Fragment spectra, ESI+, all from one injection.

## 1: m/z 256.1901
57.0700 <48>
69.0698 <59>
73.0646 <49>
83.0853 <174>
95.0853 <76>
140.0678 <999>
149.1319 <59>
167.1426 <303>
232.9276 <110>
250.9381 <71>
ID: Tentative composition C14H26NO3+. Much of the strong signal is not assigned to this ion. Retention time: 0.2 min.

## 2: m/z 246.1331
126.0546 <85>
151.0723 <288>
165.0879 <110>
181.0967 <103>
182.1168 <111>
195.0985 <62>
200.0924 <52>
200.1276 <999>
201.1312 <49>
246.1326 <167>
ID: Likely formula C11H19NO5 ([M+H]+, ion C11H20NO5+). Retention time: 0.5 min.
Assigned peaks: 126.0546 = C6H8NO2+; 182.1168 = C10H16NO2+; 200.1276 = C10H18NO3+; 246.1326 = C11H20NO5+ precursor

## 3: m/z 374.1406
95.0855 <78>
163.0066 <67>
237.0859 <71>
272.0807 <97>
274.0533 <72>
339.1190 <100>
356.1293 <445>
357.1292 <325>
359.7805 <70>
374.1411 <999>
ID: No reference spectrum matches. Formula: undetermined. Mass differences fit H2O to 356.1293. Low-mass fragments fit 95.0855 C7H11+. Retention time: 0.6 min.

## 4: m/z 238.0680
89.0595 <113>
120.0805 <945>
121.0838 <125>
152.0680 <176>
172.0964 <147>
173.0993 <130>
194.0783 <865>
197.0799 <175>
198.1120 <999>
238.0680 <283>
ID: Likely formula C9H13NO5 ([M+Na]+, ion C9H13NNaO5+). This ion alone may not settle the call. Retention time: 0.7 min.
Assigned peaks: 89.0595 = C4H9O2+; 120.0805 = C8H10N+; 152.0680 = C6H11NNaO2+; 194.0783 = C8H13NNaO3+; 238.0680 = C9H13NNaO5+ precursor

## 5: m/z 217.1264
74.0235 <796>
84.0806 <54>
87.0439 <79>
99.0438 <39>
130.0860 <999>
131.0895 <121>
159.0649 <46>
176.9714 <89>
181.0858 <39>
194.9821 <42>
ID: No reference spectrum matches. Formula: undetermined. Low-mass fragments fit 87.0439 C4H7O2+. Retention time: 1.2 min.

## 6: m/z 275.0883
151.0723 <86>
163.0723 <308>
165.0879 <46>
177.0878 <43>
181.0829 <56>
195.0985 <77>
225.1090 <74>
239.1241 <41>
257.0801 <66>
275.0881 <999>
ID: Tentative composition C13H16NaO5+. This ion alone may not settle the call. Retention time: 2.2 min.
Assigned peaks: 151.0723 = C7H12NaO2+; 163.0723 = C8H12NaO2+; 177.0878 = C9H14NaO2+; 275.0881 = C13H16NaO5+ precursor

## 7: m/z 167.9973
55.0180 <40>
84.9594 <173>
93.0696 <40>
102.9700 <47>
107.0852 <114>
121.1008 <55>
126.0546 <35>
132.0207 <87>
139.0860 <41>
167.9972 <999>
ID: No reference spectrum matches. Formula: undetermined. Mass differences fit HCl to 132.0207. Retention time: 2.4 min.

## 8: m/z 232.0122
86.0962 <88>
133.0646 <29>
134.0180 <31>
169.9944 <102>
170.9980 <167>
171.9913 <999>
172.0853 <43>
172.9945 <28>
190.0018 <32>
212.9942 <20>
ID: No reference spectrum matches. Formula: undetermined. Mass differences fit C2H4O2 to 171.9913. Retention time: 2.5 min.

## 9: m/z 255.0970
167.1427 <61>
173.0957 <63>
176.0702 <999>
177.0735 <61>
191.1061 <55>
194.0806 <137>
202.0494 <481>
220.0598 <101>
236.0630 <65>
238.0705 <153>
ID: Likely formula C11H11NO5 ([M+NH4]+, ion C11H15N2O5+). Retention time: 2.8 min.
Assigned peaks: 176.0702 = C10H10NO2+; 194.0806 = C10H12NO3+; 202.0494 = C11H8NO3+; 220.0598 = C11H10NO4+; 238.0705 = C11H12NO5+

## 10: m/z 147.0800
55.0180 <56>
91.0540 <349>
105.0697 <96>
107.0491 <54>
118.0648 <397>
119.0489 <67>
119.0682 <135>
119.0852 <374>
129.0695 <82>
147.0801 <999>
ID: Composition C10H11O+; not identified further. Retention time: 3.1 min.
Assigned peaks: 55.0180 = C3H3O+; 91.0540 = C7H7+; 105.0697 = C8H9+; 107.0491 = C7H7O+; 119.0489 = C8H7O+; 119.0852 = C9H11+; 129.0695 = C10H9+; 147.0801 = C10H11O+ precursor

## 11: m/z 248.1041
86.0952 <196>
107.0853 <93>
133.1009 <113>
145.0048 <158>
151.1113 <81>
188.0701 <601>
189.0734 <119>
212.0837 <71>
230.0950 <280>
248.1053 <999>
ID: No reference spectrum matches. Formula: undetermined. Mass differences fit 2 H2O to 212.0837, C2H8NO4P to 107.0853. Low-mass fragments fit 151.1113 C10H15O+, 133.1009 C10H13+, 107.0853 C8H11+. Retention time: 3.2 min.

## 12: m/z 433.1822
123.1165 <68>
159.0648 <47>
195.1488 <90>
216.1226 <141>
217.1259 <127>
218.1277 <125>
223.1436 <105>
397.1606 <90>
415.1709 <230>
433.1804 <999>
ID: Tentative composition C21H30NaO8+. Retention time: 3.4 min.
Assigned peaks: 123.1165 = C9H15+; 159.0648 = C7H11O4+; 415.1709 = C21H28NaO7+; 433.1804 = C21H30NaO8+ precursor

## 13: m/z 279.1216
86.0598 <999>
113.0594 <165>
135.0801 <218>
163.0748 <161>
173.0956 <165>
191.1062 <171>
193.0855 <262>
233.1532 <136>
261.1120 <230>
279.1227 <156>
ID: Likely formula C15H18O5 ([M+H]+, ion C15H19O5+). Retention time: 3.4 min.
Assigned peaks: 113.0594 = C6H9O2+; 135.0801 = C9H11O+; 163.0748 = C10H11O2+; 173.0956 = C12H13O+; 191.1062 = C12H15O2+; 193.0855 = C11H13O3+; 261.1120 = C15H17O4+; 279.1227 = C15H19O5+ precursor

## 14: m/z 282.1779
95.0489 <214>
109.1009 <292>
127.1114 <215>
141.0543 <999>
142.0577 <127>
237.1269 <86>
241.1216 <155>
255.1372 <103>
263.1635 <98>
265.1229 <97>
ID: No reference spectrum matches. Formula: undetermined. Low-mass fragments fit 127.1114 C8H15O+, 109.1009 C8H13+. Retention time: 3.6 min.

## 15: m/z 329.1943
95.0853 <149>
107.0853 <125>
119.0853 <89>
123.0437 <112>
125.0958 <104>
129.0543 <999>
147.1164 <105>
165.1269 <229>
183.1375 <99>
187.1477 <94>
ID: Tentative composition C17H29O6+. Retention time: 3.6 min.
Assigned peaks: 95.0853 = C7H11+; 107.0853 = C8H11+; 119.0853 = C9H11+; 123.0437 = C7H7O2+; 125.0958 = C8H13O+; 129.0543 = C6H9O3+; 147.1164 = C11H15+; 165.1269 = C11H17O+; 183.1375 = C11H19O2+; 187.1477 = C14H19+

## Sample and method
Organism: Alternaria
MS platform: Q Exactive
Study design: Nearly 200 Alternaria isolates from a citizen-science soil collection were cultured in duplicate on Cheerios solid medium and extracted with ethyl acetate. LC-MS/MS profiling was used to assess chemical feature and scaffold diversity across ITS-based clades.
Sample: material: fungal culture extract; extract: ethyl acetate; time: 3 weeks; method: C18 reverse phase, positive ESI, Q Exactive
Study: Chemical and Genetic Fungal Diversity
